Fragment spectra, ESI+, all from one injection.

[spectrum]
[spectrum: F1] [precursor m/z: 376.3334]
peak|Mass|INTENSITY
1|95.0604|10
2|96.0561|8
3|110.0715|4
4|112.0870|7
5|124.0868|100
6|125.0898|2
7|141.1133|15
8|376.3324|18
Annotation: A weak lead: FA 18:1 amide of histamine, C23H41N3O, [M+H]+. (p = 0.64). Observed at 10.0 min.
Assigned peaks: 95.0604 C5H7N2+; 96.0561 C4H6N3+; 112.0870 C5H10N3+; 124.0868 C6H10N3+; 376.3324 C23H42N3O+ precursor

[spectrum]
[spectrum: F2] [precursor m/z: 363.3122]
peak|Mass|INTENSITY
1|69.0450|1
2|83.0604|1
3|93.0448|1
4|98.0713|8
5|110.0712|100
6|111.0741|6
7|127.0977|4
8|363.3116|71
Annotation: Best ion formula, uncertain: C21H39N4O+. (p = 0.55). Observed at 8.9 min.
Assigned peaks: 98.0713 C4H8N3+; 110.0712 C5H8N3+; 363.3116 C21H39N4O+ precursor
Ranked candidates for C21H38N4O [M+H]+: CCCCCCC=CCCCCCCCC(=O)NCCc1cnc(N)[nH]1 (in silico) (0.12); none of these (0.88)

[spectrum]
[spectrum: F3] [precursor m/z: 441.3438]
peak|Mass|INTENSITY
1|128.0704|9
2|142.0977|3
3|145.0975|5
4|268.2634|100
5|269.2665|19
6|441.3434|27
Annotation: Formula candidates: C23H45N4O4+ (100% of fragment height). Observed at 8.6 min.

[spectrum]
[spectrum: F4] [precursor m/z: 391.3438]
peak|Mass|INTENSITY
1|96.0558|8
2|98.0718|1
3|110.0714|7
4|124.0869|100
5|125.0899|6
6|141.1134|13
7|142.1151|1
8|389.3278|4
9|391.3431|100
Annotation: Best ion formula, uncertain: C23H43N4O+. (p = 0.65). Observed at 9.6 min.
Assigned peaks: 96.0558 C4H6N3+; 110.0714 C5H8N3+; 124.0869 C6H10N3+; 141.1134 C6H13N4+; 391.3431 C23H43N4O+ precursor
Ranked candidates for C23H42N4O [M+H]+: CCCCCCC=CCCCCCCCCC(=O)NCCCc1cnc(N)[nH]1 (in silico) (0.14); none of these (0.86)

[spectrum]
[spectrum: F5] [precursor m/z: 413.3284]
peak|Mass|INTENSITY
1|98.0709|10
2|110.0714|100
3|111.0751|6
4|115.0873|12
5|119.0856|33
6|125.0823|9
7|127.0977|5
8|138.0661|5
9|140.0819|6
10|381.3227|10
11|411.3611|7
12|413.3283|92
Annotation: Formula candidates: C25H41N4O+ (79% of fragment height). Low-mass fragments fit 119.0856 C9H11+, 115.0873 C5H11N2O+. Observed at 9.5 min.

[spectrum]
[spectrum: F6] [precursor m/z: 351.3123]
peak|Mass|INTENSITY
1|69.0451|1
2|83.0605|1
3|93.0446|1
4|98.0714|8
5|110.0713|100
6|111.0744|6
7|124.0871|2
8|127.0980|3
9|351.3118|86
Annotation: Best ion formula, uncertain: C20H39N4O+. (p = 0.70). Observed at 8.9 min.
Assigned peaks: 98.0714 C4H8N3+; 110.0713 C5H8N3+; 351.3118 C20H39N4O+ precursor

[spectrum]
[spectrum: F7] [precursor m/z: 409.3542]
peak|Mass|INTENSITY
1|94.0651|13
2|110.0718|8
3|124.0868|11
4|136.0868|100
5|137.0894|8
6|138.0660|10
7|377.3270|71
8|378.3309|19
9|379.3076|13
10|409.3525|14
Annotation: Best ion formula, uncertain: C23H45N4O2+. (p = 0.53). Observed at 9.4 min.
Assigned peaks: 94.0651 C6H8N+; 110.0718 C5H8N3+; 124.0868 C6H10N3+; 136.0868 C7H10N3+; 138.0660 C6H8N3O+; 377.3270 C22H41N4O+ loss of CH4O; 379.3076 C21H39N4O2+ loss of C2H6; 409.3525 C23H45N4O2+ precursor

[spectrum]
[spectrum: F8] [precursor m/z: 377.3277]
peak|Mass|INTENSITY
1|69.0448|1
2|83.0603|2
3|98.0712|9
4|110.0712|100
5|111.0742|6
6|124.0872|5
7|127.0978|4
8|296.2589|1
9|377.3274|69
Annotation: Best ion formula, uncertain: C22H41N4O+. This ion alone may not settle the call. (p = 0.76). Observed at 9.6 min.
Assigned peaks: 98.0712 C4H8N3+; 110.0712 C5H8N3+; 124.0872 C6H10N3+; 377.3274 C22H41N4O+ precursor

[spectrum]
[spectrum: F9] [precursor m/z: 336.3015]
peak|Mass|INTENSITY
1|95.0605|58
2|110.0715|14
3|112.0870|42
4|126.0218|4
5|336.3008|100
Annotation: Likely formula C20H37N3O ([M+H]+, ion C20H38N3O+). Class: Fatty Acyls. (p = 0.89). Observed at 8.8 min.
Assigned peaks: 95.0605 C5H7N2+; 110.0715 C5H8N3+; 112.0870 C5H10N3+; 336.3008 C20H38N3O+ precursor

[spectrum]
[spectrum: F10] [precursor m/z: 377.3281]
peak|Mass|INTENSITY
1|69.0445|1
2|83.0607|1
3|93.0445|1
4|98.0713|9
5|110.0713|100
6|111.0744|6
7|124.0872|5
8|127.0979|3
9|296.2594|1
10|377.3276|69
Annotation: Formula candidates: C22H41N4O+ (85% of fragment height). Observed at 9.6 min.

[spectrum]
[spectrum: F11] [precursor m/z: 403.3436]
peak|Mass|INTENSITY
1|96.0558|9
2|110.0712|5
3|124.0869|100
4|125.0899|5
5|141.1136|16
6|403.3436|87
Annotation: Formula candidates: C24H43N4O+ (89% of fragment height); C23H47O5+ (71% of fragment height). If right, neutral C24H42N4O, [M+H]+. Assuming C24H43N4O+: main product ions: 141.1136 C6H13N4+, 124.0869 C6H10N3+, 110.0712 C5H8N3+, 96.0558 C4H6N3+. Observed at 9.6 min.

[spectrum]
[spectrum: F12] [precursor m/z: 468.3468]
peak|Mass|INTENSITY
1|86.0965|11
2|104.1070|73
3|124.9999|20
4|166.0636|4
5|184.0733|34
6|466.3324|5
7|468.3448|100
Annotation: A weak lead: LPC O-15:0, C23H50NO6P, [M+H]+. This scan alone may not settle the call. (p = 0.57). Observed at 9.2 min.
Assigned peaks: 86.0965 C5H12N+; 104.1070 C5H14NO+; 124.9999 C2H6O4P+; 468.3448 C23H51NO6P+ precursor

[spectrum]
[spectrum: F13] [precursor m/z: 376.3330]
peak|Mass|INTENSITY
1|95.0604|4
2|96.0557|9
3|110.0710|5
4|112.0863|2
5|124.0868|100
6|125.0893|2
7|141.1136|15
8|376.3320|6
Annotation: A weak lead: FA 18:1 amide of histamine, C23H41N3O, [M+H]+. (p = 0.63). Observed at 10.0 min.
Assigned peaks: 96.0557 C4H6N3+; 110.0710 C5H8N3+; 124.0868 C6H10N3+; 376.3320 C23H42N3O+ precursor

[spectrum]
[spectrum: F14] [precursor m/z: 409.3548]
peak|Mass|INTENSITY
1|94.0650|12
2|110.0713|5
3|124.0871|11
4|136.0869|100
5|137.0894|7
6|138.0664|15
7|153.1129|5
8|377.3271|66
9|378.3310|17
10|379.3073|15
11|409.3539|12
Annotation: Best ion formula, uncertain: C23H45N4O2+. (p = 0.53). Observed at 9.4 min.
Assigned peaks: 94.0650 C6H8N+; 110.0713 C5H8N3+; 124.0871 C6H10N3+; 136.0869 C7H10N3+; 138.0664 C6H8N3O+; 153.1129 C7H13N4+; 377.3271 C22H41N4O+ loss of CH4O; 379.3073 C21H39N4O2+ loss of C2H6; 409.3539 C23H45N4O2+ precursor

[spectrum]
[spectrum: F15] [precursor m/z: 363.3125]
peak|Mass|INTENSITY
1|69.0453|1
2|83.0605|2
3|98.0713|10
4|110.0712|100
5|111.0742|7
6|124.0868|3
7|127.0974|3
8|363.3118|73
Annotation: Best ion formula, uncertain: C21H39N4O+. (p = 0.55). Observed at 8.9 min.
Assigned peaks: 98.0713 C4H8N3+; 110.0712 C5H8N3+; 363.3118 C21H39N4O+ precursor
Ranked candidates for C21H38N4O [M+H]+: CCCCCCC=CCCCCCCCC(=O)NCCc1cnc(N)[nH]1 (in silico) (0.12); none of these (0.88)

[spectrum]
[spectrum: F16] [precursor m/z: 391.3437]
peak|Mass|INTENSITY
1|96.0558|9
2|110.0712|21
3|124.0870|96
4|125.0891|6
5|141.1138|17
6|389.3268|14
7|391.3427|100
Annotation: Best ion formula, uncertain: C23H43N4O+. (p = 0.65). Observed at 9.6 min.
Assigned peaks: 96.0558 C4H6N3+; 110.0712 C5H8N3+; 124.0870 C6H10N3+; 141.1138 C6H13N4+; 391.3427 C23H43N4O+ precursor
Ranked candidates for C23H42N4O [M+H]+: CCCCCCC=CCCCCCCCCC(=O)NCCCc1cnc(N)[nH]1 (in silico) (0.14); none of these (0.86)

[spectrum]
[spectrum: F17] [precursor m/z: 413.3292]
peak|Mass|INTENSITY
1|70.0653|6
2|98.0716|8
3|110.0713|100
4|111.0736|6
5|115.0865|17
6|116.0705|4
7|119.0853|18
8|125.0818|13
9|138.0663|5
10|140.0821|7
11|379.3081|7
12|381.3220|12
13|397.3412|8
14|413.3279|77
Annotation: Low-mass fragments fit 115.0865 C5H11N2O+, 70.0653 C4H8N+. Observed at 9.4 min.

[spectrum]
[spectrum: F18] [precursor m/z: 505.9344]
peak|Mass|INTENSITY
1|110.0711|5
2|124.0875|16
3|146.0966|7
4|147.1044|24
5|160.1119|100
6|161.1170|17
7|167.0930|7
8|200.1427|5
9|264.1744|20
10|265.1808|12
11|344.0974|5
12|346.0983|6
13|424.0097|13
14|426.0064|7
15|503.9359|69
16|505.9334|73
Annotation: Low-mass fragments fit 160.1119 C11H14N+, 146.0966 C10H12N+. Observed at 8.3 min.

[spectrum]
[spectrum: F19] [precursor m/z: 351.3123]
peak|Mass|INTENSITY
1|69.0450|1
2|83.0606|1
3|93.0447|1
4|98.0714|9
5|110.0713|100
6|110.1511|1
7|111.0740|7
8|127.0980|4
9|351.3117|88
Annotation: Best ion formula, uncertain: C20H39N4O+. (p = 0.70). Observed at 9.0 min.
Assigned peaks: 98.0714 C4H8N3+; 110.0713 C5H8N3+; 351.3117 C20H39N4O+ precursor

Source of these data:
Source: Pseudoceratina (sponge)
Method: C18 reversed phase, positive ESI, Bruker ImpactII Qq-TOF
Extract: dichloromethane-methanol (1:1)
Material: frozen sponge tissue
Setting: Solomon Islands
Project: Mass spec data for marine sponges of disparate phylogeny
